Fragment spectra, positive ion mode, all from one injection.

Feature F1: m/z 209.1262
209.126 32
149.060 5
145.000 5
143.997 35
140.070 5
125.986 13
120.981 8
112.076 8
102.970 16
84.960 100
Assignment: Tentative composition C9H18N2NaO2+. Another ion of the same compound would help confirm this. Much of the strong signal is not assigned to this ion. RT 7.8 min.

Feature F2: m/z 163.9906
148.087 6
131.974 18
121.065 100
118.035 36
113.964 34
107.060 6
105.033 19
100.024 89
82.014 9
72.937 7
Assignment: Probably not a sample metabolite as such: iron adduct ion, FeC5H6N3+. A better scan would help confirm this. RT 7.4 min.

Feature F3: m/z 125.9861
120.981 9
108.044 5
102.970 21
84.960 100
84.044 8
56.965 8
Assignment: Probably not a sample metabolite as such: calcium adduct ion, CaC3H4NO2+. RT 7.8 min.

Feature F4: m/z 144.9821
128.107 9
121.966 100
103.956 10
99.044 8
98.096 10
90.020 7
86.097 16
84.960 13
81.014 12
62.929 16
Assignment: Likely inorganic or metal-containing ion. A better scan would help confirm this. RT 7.5 min.

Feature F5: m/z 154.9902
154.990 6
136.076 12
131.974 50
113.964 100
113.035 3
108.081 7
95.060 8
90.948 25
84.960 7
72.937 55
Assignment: Likely inorganic or metal-containing ion. RT 7.7 min.

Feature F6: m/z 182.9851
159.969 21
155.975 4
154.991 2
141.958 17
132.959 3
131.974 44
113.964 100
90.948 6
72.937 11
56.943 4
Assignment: Likely inorganic or metal-containing ion. RT 7.8 min.

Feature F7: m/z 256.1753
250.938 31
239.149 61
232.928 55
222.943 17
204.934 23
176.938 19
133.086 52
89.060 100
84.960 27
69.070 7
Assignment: Tentatively pentaethylene glycol, OCCOCCOCCOCCOCCO (C10H22O6, [M+NH4]+). RT 7.7 min.
Annotated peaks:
69.070 C5H9+
89.060 C4H9O2+
133.086 C6H13O3+
239.149 C10H23O6+ (NH3 lost)
Possible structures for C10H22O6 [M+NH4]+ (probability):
pentaethylene glycol, OCCOCCOCCOCCOCCO (0.65)
something else (0.35)

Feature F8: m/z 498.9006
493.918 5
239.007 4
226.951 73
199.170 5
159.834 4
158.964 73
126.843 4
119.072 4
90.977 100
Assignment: Probably not a sample metabolite as such: salt cluster ion, C7H3O10F6Na6+. RT 7.6 min.

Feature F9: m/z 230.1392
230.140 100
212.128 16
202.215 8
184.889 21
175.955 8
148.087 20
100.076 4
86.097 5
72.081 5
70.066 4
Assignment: Tentative composition C11H20NO4+. A better scan would help confirm this. RT 7.6 min.

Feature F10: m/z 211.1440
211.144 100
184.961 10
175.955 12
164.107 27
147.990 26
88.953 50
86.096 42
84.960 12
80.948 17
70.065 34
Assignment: Composition C11H19N2O2+; not identified further. RT 7.7 min.

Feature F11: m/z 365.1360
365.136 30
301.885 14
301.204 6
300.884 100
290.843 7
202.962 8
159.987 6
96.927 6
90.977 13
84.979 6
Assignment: Composition C20H22NaO5+; not identified further. Another ion of the same compound would help confirm this. Much of the strong signal is not assigned to this ion. RT 7.6 min.

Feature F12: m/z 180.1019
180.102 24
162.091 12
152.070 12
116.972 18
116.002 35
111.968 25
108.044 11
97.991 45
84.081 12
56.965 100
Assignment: Ion C10H14NO2+, likely [M+H]+ of C10H13NO2; structure open. Much of the strong signal is not assigned to this ion. RT 7.4 min.

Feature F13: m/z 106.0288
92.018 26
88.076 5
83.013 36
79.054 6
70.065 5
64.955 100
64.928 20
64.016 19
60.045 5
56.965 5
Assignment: No annotation. RT 7.3 min.

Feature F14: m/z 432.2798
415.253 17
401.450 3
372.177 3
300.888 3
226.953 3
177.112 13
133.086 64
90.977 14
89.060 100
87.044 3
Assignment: Likely Nonaethylene glycol, OCCOCCOCCOCCOCCOCCOCCOCCOCCO (C18H38O10, [M+NH4]+). Class: Organooxygen compounds. RT 7.7 min.
Annotated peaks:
89.060 C4H9O2+ from *CCOCCO
133.086 C6H13O3+ from *CCOCCOCCO
177.112 C8H17O4+ from *CCOCCOCCOCCO
415.253 C18H39O10+ (NH3 lost)
Possible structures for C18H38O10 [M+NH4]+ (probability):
Nonaethylene glycol, OCCOCCOCCOCCOCCOCCOCCOCCOCCO (0.86)
something else (0.14)

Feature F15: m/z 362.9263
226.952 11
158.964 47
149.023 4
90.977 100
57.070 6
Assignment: Probably not a sample metabolite as such: salt cluster ion, C5H5O10Na6+. RT 7.7 min.

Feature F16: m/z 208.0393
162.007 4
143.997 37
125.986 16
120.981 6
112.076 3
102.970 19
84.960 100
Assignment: Probably not a sample metabolite as such: calcium adduct ion, CaC7H10N3O2+. RT 7.7 min.

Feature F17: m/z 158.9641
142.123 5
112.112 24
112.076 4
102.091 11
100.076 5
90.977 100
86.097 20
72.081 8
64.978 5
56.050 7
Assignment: Likely inorganic or metal-containing ion. A better scan would help confirm this. RT 7.9 min.

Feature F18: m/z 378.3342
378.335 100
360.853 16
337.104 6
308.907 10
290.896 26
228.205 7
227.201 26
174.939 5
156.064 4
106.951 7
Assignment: No confident match or formula. RT 7.6 min.

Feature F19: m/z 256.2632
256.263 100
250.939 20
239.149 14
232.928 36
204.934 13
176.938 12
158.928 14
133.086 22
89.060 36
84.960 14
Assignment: Composition C16H34NO+; not identified further. A better scan would help confirm this. Much of the strong signal is not assigned to this ion. RT 7.5 min.

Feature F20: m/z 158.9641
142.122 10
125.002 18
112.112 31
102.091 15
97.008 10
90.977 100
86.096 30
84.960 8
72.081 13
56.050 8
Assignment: Unknown. RT 7.3 min.

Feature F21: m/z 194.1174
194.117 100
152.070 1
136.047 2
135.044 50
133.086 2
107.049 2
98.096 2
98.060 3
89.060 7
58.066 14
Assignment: Tentatively (4-carboxyphenyl)methyl-trimethylazanium, C[N+](C)(C)Cc1ccc(C(=O)O)cc1 (C11H16NO2, [M]+). RT 7.5 min.
Annotated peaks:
58.066 C3H8N+
98.060 C5H8NO+ (C6H8O lost)
107.049 C7H7O+ (C4H9NO lost)
135.044 C8H7O2+ (C3H9N lost)
194.117 precursor
Possible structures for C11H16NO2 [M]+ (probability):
(4-carboxyphenyl)methyl-trimethylazanium, C[N+](C)(C)Cc1ccc(C(=O)O)cc1 (0.56)
(3-carboxyphenyl)methyl-trimethylazanium, C[N+](C)(C)Cc1cccc(C(=O)O)c1 (0.06)
something else (0.38)

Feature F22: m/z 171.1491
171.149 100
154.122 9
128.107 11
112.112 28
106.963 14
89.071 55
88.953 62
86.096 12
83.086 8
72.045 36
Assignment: Tentatively 3-Cyclohexyl-1,1-dimethylurea, CN(C)C(=O)NC1CCCCC1 (C9H18N2O, [M+H]+). RT 7.7 min.
Annotated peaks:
72.045 C3H6NO+ (C6H13N lost)
83.086 C6H11+ (C3H8N2O lost)
86.096 C5H12N+ (C4H7NO lost)
89.071 C3H9N2O+ (C6H10 lost)
112.112 C7H14N+ (C2H5NO lost)
128.107 C7H14NO+ (C2H5N lost)
154.122 C9H16NO+ (NH3 lost)
171.149 precursor
Possible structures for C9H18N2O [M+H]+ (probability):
3-Cyclohexyl-1,1-dimethylurea, CN(C)C(=O)NC1CCCCC1 (0.53)
something else (0.47)

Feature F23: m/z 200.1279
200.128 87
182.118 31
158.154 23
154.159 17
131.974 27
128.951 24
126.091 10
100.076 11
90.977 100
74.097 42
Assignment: Composition C10H18NO3+; not identified further. RT 7.7 min.

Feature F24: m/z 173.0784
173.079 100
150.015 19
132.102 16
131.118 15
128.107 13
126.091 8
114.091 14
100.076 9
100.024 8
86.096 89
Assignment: Small ions: 100.076 C5H10NO+. RT 7.6 min.

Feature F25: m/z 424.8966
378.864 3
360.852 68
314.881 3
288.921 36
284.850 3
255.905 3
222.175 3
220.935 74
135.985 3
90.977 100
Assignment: Likely inorganic or metal-containing ion. RT 7.6 min.

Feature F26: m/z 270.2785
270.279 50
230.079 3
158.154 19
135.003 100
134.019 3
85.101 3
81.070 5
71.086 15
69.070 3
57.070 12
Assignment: Ion C17H36NO+, likely [M+H]+ of C17H35NO; structure open. Much of the strong signal is not assigned to this ion. RT 7.7 min.

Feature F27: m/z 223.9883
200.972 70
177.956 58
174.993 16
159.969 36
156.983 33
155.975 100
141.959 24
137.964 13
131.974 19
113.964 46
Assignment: Likely inorganic or metal-containing ion. RT 7.4 min.

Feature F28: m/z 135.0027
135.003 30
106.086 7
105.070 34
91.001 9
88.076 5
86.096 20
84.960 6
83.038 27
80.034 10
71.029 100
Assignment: No annotation. RT 7.8 min.

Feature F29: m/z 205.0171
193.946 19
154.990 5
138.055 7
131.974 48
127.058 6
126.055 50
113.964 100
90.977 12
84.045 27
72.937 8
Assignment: No annotation. RT 7.4 min.

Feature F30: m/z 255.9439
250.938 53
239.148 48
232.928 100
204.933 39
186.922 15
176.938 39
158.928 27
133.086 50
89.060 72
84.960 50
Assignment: Likely inorganic or metal-containing ion. RT 7.5 min.

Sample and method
MS platform: Q Exactive
Study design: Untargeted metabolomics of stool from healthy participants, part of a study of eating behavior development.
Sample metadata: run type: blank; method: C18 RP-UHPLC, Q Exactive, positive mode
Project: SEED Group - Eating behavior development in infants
Tags: Metabolomics
MassIVE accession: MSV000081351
